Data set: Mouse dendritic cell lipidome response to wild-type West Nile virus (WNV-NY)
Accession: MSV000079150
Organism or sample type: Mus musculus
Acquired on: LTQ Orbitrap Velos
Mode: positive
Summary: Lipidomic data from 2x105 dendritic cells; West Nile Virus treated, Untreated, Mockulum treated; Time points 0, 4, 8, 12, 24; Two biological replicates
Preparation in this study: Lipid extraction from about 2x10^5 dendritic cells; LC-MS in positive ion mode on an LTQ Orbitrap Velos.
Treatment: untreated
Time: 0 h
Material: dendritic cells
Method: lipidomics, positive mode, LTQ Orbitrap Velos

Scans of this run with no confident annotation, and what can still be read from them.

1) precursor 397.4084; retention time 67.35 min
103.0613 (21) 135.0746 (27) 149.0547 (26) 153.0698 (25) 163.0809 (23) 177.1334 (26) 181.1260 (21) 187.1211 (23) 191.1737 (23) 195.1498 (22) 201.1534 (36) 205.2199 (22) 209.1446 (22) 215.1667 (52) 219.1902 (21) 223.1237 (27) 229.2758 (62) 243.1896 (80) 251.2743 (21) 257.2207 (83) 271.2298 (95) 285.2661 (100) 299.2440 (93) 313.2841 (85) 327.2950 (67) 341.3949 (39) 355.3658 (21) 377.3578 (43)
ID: Losses from the precursor: C3H6 to 355.3658. Ion formula probably C26H53O2+. This scan alone may not settle the call. Much of the strong signal is not assigned to this ion.

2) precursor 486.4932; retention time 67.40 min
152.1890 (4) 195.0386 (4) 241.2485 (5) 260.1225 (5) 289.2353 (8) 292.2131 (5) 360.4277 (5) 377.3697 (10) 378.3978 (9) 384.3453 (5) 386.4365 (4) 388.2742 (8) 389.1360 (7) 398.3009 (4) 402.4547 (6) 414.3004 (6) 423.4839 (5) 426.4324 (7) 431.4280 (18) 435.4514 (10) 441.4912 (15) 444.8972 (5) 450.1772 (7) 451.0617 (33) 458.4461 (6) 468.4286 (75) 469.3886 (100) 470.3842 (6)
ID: Ion formula probably C30H64NO3+. This scan alone may not settle the call.

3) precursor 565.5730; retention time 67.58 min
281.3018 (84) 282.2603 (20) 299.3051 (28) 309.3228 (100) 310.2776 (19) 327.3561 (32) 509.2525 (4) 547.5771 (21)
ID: The ion is C36H73N2O2+. This scan alone may not settle the call. Much of the strong signal is not assigned to this ion.

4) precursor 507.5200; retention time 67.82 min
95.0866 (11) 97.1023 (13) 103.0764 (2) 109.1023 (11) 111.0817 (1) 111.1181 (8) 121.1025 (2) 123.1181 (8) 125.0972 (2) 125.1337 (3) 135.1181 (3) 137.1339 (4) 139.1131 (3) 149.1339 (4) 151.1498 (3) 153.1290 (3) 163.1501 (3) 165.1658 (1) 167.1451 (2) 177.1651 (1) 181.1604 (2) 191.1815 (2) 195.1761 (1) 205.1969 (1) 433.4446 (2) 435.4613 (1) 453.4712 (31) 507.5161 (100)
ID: Ion formula probably C34H67O2+.

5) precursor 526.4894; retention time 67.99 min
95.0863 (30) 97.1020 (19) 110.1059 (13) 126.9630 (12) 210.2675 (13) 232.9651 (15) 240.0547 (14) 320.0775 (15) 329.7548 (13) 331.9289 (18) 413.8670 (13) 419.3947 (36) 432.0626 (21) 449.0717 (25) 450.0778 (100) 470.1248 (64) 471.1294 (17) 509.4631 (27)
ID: Losses from the precursor: NH3 to 509.4631. Ion formula probably C32H64NO4+. This ion alone may not settle the call.

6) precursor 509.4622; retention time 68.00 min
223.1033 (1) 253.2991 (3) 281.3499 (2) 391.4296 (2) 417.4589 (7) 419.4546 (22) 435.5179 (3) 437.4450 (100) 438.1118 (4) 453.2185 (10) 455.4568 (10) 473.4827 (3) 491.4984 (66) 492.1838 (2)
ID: Ion formula probably C32H61O4+. This scan alone may not settle the call.

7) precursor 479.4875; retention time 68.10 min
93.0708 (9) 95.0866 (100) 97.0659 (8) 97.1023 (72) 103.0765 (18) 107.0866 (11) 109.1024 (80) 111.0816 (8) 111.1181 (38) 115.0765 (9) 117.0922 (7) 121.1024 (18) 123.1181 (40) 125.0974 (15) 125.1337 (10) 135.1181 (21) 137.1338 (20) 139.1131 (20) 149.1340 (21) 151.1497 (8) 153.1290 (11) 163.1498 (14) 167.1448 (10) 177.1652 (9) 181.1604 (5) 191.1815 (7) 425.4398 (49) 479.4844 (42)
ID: Fragment formulas: 109.1024 C8H13+, 95.0866 C7H11+. Ion formula probably C32H63O2+.

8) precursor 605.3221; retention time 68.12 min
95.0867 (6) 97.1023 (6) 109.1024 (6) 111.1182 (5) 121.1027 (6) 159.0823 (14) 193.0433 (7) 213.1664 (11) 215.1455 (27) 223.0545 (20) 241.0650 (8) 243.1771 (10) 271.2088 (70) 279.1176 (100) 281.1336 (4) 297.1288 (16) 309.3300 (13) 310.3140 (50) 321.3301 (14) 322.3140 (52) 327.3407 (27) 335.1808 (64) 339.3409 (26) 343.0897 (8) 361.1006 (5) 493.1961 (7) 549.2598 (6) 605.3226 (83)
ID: [M+H]+ of C33H50O6P2; best candidate, uncertain: Bis (2,4-di-tert-butylphenyl) pentaerythritol diphosphite, CC(C)(C)c1ccc(OP2OCC3(CO2)COP(Oc2ccc(C(C)(C)C)cc2C(C)(C)C)OC3)c(C(C)(C)C)c1. Likely class: Benzene and substituted derivatives. This scan alone may not settle the call.
Structure candidates for C33H50O6P2 [M+H]+, most likely first: Bis (2,4-di-tert-butylphenyl) pentaerythritol diphosphite, CC(C)(C)c1ccc(OP2OCC3(CO2)COP(Oc2ccc(C(C)(C)C)cc2C(C)(C)C)OC3)c(C(C)(C)C)c1: 0.65 | not listed: 0.35

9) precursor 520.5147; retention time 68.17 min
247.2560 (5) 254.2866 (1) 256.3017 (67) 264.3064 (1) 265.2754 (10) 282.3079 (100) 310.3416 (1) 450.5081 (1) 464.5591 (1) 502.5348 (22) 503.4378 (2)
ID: The ion is C34H66NO2+. This scan alone may not settle the call. Much of the strong signal is not assigned to this ion.

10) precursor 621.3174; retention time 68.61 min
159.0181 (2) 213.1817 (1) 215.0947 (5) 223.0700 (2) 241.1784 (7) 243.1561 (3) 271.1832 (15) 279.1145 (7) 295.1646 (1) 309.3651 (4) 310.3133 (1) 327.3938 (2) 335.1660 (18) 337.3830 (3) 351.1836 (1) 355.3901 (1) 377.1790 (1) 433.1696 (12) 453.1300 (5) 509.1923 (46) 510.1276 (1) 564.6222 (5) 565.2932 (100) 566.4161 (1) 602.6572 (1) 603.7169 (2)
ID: C33H51O7P2+; most likely C33H50O7P2 as [M+H]+. No structure assigned. Likely class: Benzene and substituted derivatives. This scan alone may not settle the call.
Structure candidates for C33H50O7P2 [M+H]+, most likely first: CC(C)(C)c1ccc(OP2OCC3(CO2)COP(=O)(Oc2ccc(C(C)(C)C)cc2C(C)(C)C)OC3)c(C(C)(C)C)c1: 0.29 | CC(C)(C)c1ccc(OP2(=O)OCC3(CO2)COP(=O)(c2ccc(C(C)(C)C)cc2C(C)(C)C)OC3)c(C(C)(C)C)c1 (in silico): 0.03 | not listed: 0.68

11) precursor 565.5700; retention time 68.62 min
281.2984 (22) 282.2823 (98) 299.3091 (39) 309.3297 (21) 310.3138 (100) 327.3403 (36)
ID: Likely N-[2-(hexadecanoylamino)ethyl]octadecanamide, CCCCCCCCCCCCCCCCCC(=O)NCCNC(=O)CCCCCCCCCCCCCCC or a close isomer (C36H72N2O2, [M+H]+). Likely class: Fatty Acyls.
Structure candidates for C36H72N2O2 [M+H]+, most likely first: N-[2-(hexadecanoylamino)ethyl]octadecanamide, CCCCCCCCCCCCCCCCCC(=O)NCCNC(=O)CCCCCCCCCCCCCCC: 0.73 | not listed: 0.27

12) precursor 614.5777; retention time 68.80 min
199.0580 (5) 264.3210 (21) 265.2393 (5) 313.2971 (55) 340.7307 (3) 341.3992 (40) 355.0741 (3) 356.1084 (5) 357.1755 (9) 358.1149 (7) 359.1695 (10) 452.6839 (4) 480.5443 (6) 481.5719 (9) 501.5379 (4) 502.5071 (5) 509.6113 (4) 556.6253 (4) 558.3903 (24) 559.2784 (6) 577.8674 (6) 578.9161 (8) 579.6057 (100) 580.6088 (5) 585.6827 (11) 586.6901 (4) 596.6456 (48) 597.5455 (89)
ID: Ion formula probably C37H76NO5+. This scan alone may not settle the call.

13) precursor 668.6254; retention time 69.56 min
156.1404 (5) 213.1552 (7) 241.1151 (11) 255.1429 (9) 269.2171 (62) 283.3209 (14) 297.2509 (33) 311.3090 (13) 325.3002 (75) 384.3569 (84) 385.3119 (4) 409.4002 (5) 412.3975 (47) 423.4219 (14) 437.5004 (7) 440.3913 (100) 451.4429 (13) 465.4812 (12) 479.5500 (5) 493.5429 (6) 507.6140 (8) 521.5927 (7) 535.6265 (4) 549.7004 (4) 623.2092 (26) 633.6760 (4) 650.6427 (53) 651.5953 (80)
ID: C41H82NO5+; most likely C41H81NO5 as [M+H]+. No structure assigned. Likely class: Fatty Acyls. This scan alone may not settle the call.

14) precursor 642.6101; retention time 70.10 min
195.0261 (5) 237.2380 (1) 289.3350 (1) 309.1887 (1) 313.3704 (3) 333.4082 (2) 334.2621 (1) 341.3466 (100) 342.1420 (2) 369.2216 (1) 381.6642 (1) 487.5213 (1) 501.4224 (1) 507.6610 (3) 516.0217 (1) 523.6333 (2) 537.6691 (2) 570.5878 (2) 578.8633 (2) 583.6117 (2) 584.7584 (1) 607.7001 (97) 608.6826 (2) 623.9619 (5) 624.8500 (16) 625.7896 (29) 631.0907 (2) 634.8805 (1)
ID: Ion formula probably C39H80NO5+. This scan alone may not settle the call. Much of the strong signal is not assigned to this ion.

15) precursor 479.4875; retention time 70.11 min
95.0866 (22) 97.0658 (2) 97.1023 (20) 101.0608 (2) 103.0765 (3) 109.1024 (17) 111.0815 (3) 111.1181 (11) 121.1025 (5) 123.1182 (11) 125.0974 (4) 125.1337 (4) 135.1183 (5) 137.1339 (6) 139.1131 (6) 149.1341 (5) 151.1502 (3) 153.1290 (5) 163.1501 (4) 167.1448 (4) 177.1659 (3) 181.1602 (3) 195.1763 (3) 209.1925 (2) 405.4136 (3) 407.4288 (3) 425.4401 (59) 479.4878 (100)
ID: Ion formula probably C32H63O2+.
